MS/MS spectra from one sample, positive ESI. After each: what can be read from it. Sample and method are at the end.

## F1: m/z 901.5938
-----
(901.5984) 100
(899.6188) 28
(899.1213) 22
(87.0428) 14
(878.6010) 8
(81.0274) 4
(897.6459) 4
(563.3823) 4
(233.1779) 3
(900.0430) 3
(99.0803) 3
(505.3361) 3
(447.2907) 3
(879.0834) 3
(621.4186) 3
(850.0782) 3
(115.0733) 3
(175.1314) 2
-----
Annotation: Low-mass fragments fit 99.0803 C6H11O+, 87.0428 C4H7O2+. Retention time: 9.5 min.

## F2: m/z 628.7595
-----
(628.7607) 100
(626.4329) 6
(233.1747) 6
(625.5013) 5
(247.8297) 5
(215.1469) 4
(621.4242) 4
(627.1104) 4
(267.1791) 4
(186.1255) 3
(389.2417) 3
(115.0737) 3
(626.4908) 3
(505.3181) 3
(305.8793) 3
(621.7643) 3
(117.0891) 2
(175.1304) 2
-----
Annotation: Reads as inorganic or metal-containing ion. This scan alone may not settle the call. Confidence 0.78. Retention time: 9.5 min.

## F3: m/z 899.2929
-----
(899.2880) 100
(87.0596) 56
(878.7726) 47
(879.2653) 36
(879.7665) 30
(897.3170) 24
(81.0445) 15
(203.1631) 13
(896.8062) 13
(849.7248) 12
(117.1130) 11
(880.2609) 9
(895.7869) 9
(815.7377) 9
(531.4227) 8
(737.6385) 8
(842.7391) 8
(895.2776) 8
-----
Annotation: Low-mass fragments fit 117.1130 C4H13N4+, 81.0445 C4H5N2+. Retention time: 9.5 min.

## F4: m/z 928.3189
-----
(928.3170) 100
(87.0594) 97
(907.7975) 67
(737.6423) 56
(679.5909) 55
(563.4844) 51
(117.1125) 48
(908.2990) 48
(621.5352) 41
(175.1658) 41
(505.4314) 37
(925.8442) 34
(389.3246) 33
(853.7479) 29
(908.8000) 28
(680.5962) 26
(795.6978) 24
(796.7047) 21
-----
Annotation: Low-mass fragments fit 117.1125 C4H13N4+. Retention time: 9.7 min.

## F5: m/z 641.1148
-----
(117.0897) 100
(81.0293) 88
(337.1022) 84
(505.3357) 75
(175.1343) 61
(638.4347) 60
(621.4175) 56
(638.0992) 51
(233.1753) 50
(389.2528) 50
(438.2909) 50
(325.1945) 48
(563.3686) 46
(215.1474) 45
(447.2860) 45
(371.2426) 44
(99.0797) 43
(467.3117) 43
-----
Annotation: Ion formula probably C30H25O16+. This scan alone may not settle the call. Some main peaks are unassigned, so the spectrum may be mixed. Retention time: 9.7 min.

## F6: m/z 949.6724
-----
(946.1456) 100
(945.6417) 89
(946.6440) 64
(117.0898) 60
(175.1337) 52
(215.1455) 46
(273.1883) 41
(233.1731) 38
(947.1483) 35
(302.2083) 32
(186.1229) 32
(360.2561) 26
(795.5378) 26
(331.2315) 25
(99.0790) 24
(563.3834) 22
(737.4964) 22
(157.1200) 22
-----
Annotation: Unassigned. Retention time: 9.7 min.

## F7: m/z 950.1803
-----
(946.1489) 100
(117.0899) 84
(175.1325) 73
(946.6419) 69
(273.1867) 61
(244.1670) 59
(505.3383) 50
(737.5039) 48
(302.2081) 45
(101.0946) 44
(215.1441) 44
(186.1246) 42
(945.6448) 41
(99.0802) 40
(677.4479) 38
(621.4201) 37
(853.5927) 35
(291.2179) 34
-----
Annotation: Low-mass fragments fit 99.0802 C6H11O+. Retention time: 9.8 min.

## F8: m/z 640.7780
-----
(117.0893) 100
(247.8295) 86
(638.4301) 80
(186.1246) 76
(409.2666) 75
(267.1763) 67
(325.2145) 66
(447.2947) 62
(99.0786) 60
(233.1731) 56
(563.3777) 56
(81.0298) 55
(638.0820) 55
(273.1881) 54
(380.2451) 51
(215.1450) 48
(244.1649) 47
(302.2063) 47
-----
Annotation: Unknown. Retention time: 9.8 min.

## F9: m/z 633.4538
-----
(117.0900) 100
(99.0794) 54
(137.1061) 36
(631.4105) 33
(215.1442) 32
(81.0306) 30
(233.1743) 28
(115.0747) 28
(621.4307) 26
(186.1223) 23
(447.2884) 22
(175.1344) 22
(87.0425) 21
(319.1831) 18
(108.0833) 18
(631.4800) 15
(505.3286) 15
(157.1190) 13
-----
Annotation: Low-mass fragments fit 137.1061 C8H13N2+, 115.0747 C6H11O2+. Retention time: 9.8 min.

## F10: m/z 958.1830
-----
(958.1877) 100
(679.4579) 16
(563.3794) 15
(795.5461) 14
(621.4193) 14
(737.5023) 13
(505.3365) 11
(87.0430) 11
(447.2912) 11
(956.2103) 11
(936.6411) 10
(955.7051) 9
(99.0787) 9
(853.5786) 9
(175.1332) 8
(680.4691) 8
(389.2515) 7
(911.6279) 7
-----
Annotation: Low-mass fragments fit 87.0430 C4H7O2+. Retention time: 9.9 min.

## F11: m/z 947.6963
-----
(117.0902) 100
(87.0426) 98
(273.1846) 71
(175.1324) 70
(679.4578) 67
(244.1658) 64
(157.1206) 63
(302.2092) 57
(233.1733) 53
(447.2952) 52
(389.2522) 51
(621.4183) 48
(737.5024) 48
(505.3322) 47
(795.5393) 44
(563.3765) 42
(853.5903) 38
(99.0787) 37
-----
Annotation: Low-mass fragments fit 117.0902 C6H13O2+. Retention time: 9.9 min.

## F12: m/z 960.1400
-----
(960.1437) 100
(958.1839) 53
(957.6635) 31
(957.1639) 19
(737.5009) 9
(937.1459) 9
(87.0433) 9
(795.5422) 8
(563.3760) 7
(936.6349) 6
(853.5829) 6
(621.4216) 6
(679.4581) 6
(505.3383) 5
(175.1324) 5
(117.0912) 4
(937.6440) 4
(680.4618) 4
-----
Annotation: Low-mass fragments fit 87.0433 C4H7O2+. Retention time: 9.9 min.

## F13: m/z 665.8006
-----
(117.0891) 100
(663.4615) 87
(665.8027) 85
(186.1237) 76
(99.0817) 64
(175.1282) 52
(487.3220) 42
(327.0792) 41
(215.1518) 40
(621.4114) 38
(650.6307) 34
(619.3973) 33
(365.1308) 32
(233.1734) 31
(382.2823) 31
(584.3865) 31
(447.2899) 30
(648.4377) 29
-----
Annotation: Reads as inorganic or metal-containing ion. This scan alone may not settle the call. Confidence 0.78. Retention time: 9.9 min.

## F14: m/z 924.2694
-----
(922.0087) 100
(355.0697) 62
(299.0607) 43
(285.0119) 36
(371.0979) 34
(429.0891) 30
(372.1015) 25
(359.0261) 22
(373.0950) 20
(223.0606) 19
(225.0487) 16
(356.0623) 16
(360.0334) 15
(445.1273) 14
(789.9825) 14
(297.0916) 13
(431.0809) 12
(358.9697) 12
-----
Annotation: Reads as siloxane background ion. Confidence 0.95. Retention time: 9.9 min.

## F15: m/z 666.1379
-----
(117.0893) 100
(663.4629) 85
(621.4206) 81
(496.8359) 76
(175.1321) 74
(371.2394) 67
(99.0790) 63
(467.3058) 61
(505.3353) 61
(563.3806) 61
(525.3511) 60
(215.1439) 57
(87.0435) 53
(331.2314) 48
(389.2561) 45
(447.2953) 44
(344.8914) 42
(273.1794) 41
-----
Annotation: Reads as inorganic or metal-containing ion. This scan alone may not settle the call. Confidence 0.76. Retention time: 9.9 min.

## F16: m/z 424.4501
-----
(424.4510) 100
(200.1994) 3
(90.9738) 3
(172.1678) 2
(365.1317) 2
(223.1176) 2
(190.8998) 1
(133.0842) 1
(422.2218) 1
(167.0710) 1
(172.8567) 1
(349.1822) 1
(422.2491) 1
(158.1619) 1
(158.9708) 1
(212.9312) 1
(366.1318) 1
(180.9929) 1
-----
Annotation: Ion formula probably C28H58NO+. Retention time: 10.0 min.

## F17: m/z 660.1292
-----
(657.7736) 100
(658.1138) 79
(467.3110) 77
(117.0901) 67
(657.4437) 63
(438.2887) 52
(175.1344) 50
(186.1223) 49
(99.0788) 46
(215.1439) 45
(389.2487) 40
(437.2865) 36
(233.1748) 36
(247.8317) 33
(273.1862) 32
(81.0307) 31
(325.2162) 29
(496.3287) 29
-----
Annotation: Low-mass fragments fit 117.0901 C6H13O2+. Retention time: 10.0 min.

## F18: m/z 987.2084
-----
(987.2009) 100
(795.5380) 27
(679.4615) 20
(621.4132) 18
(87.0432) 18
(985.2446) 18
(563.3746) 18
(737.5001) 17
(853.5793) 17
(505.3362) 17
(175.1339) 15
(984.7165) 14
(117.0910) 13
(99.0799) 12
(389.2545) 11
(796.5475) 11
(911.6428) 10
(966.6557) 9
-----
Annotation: Low-mass fragments fit 117.0910 C6H13O2+, 99.0799 C6H11O+, 87.0432 C4H7O2+. Retention time: 10.1 min.

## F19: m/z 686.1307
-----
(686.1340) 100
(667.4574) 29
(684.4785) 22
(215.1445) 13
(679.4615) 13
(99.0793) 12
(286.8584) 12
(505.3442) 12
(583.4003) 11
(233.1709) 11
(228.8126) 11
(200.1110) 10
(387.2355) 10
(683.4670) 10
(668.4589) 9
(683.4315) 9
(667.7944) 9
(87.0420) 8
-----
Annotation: No annotation. Retention time: 10.2 min.

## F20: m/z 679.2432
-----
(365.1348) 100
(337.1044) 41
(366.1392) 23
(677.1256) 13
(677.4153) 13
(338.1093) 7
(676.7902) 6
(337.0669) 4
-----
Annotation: Ion formula probably C35H35N8O5S+. This scan alone may not settle the call. Confidence 0.67. Retention time: 10.2 min.
Ranked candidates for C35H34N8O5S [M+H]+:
[C-]#[N+]C(=Cc1cc2c(s1)-c1ccc(N(C)CCOC(=O)NCc3ccc(COc4nc(N)nc5nc[nH]c45)cc3)cc1C2(C)C)C(=O)OC, p=0.13
COC(=O)C(C#N)=Cc1cc2c(s1)-c1ccc(N(C)CCOC(=O)NCc3ccc(COc4nc(N)nc5nc[nH]c45)cc3)cc1C2(C)C, p=0.06
not listed, p=0.81

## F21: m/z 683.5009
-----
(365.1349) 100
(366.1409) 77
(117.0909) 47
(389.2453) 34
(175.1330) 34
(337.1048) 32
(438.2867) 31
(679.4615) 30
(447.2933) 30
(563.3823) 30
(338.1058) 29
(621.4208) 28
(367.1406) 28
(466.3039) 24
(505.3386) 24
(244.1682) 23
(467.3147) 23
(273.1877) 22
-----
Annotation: Low-mass fragments fit 117.0909 C6H13O2+. Retention time: 10.2 min.

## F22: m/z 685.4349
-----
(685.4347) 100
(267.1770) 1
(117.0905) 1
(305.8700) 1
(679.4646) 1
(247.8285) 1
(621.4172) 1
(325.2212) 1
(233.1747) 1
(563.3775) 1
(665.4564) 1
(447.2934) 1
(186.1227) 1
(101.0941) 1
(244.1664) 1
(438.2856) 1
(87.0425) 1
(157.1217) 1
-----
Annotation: Ion formula probably C42H63NaO4P+. Another ion of the same compound would help confirm this. Retention time: 10.3 min.

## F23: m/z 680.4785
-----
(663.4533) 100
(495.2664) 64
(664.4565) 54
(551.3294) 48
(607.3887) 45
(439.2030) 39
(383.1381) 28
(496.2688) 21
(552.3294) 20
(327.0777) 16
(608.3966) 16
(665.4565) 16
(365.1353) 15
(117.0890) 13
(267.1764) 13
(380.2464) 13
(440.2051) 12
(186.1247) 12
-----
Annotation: Ion formula probably C42H67NO4P+. Retention time: 10.3 min.

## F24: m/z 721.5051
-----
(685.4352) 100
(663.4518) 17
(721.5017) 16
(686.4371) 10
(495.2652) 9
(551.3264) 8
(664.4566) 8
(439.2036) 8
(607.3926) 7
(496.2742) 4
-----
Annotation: Ion formula probably C44H70N2O4P+. Another ion of the same compound would help confirm this. Some main peaks are unassigned, so the spectrum may be mixed. Retention time: 10.3 min.

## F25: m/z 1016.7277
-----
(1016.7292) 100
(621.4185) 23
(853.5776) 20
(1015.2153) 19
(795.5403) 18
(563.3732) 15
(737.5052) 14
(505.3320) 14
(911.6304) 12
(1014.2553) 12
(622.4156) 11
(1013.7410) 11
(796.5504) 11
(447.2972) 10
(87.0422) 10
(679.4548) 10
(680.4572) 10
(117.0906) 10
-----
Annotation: Low-mass fragments fit 117.0906 C6H13O2+. Retention time: 10.4 min.

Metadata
Source: Homo sapiens
Instrument: maXis
Sample: material: feces
Data set: Danone fermentation study
Accession: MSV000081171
